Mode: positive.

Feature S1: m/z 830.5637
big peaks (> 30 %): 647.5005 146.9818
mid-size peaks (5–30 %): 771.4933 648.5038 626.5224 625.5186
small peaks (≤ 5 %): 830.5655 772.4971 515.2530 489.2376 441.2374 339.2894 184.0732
C46H82NNaO8P+; most likely C46H82NO8P as [M+Na]+. No structure assigned. Likely class: Glycerophospholipids. RT = 3185 s.
Assigned peaks: 146.9818 = C2H5NaO4P+ | 771.4933 = C43H73NaO8P+ | 830.5655 = precursor

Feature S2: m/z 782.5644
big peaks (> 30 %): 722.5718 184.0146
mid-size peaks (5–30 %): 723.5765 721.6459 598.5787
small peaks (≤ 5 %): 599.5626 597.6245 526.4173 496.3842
Likely the lipid PC 36:4 (C44H80NO8P, [M+H]+). A better scan would help confirm this. RT = 3188 s.
Assigned peaks: 184.0146 = C7H7NO3P+ | 598.5787 = C37H76NO4+

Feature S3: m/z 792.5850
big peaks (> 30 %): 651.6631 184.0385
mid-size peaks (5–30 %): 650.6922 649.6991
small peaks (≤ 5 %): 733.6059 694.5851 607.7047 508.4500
A weak lead: PC O-38:6, C46H82NO7P, [M+H]+. Some main peaks are unassigned, so the spectrum may be mixed. RT = 3189 s

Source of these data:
Source: Homo sapiens
Instrument: LTQ Orbitrap Velos
Preparation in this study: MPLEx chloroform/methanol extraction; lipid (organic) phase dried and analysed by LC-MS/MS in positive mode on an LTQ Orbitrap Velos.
Run details: method: lipidomics, positive mode; time: 3 hours; treatment: MERS-CoV delta35 mutant infection; material: Calu-3 2B4 cells
Dataset: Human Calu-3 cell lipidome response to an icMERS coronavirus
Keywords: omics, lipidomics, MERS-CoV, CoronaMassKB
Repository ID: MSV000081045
